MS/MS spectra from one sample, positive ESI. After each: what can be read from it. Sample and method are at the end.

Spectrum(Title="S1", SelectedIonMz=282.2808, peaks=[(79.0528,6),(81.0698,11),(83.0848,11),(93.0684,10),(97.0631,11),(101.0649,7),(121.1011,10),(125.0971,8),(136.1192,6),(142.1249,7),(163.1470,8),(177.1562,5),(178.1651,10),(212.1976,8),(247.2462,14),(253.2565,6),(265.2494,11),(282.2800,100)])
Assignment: Ion formula probably C18H36NO+. Retention time: 9.7 min.

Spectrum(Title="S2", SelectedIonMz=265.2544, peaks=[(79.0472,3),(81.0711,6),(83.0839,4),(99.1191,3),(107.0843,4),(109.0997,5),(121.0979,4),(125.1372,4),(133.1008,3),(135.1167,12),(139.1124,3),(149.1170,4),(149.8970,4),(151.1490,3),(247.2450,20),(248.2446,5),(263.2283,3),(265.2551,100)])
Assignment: Low-mass fragments fit 151.1490 C11H19+, 139.1124 C9H15O+, 135.1167 C10H15+. No confident formula. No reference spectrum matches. Retention time: 9.8 min.

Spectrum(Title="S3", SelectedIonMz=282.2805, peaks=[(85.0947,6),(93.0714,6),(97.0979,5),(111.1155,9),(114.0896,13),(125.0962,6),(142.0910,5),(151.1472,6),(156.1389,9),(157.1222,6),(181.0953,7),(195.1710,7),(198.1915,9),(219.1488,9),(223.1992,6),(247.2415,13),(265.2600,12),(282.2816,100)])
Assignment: Losses from the precursor: H2O + NH3 to 247.2415. Low-mass fragments fit 156.1389 C9H18NO+. No confident formula. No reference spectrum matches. Retention time: 9.8 min.

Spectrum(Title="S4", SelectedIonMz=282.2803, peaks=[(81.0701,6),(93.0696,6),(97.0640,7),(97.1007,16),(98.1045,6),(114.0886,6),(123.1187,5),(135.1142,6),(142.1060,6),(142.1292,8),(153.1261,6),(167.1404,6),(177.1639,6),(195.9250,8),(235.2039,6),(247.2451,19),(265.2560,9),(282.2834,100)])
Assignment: Low-mass fragments fit 97.1007 C7H13+, 81.0701 C6H9+. No confident formula. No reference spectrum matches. Retention time: 9.8 min.

Spectrum(Title="S5", SelectedIonMz=417.3364, peaks=[(95.0833,16),(99.1090,7),(109.1007,8,"C8H13+"),(121.1050,15),(143.0875,7),(147.1176,10,"C11H15+"),(150.1365,11),(171.0816,7,"C12H11O+"),(172.9920,10),(195.1400,7),(241.1584,9),(247.2426,28,"C18H31+"),(265.2543,64,"C18H33O+"),(266.2618,25),(339.2907,100,"C21H39O3+ (loss of C6H6)"),(340.2888,19),(357.2979,19),(358.3074,9)])
Assignment: Likely formula C27H44O3 ([M+H]+, ion C27H45O3+). Confidence 0.90. Retention time: 9.8 min.
Candidates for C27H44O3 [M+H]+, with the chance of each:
  0.33 Calcitriol, C=C1C(=CC=C2CCCC3(C)C2CCC3C(C)CCCC(C)(C)O)CC(O)CC1O
  0.12 Tacalcitol, C=C1C(=CC=C2CCCC3(C)C2CCC3C(C)CCC(O)C(C)C)CC(O)CC1O
  0.08 Secalciferol, C=C1CCC(O)CC1=CC=C1CCCC2(C)C1CCC2C(C)CCC(O)C(C)(C)O
  0.47 none of these

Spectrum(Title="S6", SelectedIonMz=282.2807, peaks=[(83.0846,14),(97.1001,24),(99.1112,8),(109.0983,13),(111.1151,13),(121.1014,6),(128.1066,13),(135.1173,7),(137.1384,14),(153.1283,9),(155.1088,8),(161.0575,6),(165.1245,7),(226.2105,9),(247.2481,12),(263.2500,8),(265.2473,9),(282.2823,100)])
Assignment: Low-mass fragments fit 153.1283 C10H17O+. No confident formula. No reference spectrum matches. Retention time: 9.8 min.

Spectrum(Title="S7", SelectedIonMz=417.3360, peaks=[(81.0703,9,"C6H9+"),(83.0865,9,"C6H11+"),(115.0749,7,"C6H11O2+"),(135.1168,20,"C10H15+"),(157.1582,6,"C10H21O+"),(181.1508,9),(211.1477,6,"C16H19+"),(247.2505,9),(262.8745,7),(265.2554,47),(266.2591,23),(267.2581,6),(283.2653,16),(339.2914,100,"C21H39O3+ (loss of C6H6)"),(340.2913,11),(357.3032,33),(358.3091,11),(415.7863,6)])
Assignment: Ion formula probably C27H45O3+. Confidence 0.68. Retention time: 9.8 min.
Candidates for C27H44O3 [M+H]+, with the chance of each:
  0.25 Calcitriol, C=C1C(=CC=C2CCCC3(C)C2CCC3C(C)CCCC(C)(C)O)CC(O)CC1O
  0.04 C=C1CCC(O)C(O)C1=CC=C1CCCC2(C)C1CCC2C(C)CCCC(C)(C)O
  0.04 Tacalcitol, C=C1C(=CC=C2CCCC3(C)C2CCC3C(C)CCC(O)C(C)C)CC(O)CC1O
  0.67 none of these

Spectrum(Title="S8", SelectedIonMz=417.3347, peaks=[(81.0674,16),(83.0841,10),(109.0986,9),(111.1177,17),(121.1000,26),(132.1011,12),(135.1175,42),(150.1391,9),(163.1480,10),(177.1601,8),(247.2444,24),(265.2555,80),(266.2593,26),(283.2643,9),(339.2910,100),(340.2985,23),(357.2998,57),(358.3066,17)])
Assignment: Composition C27H45O3+; not identified further. This scan alone may not settle the call. Retention time: 9.8 min.

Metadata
Organism: Mus musculus
Mass spectrometer: maXis
Preparation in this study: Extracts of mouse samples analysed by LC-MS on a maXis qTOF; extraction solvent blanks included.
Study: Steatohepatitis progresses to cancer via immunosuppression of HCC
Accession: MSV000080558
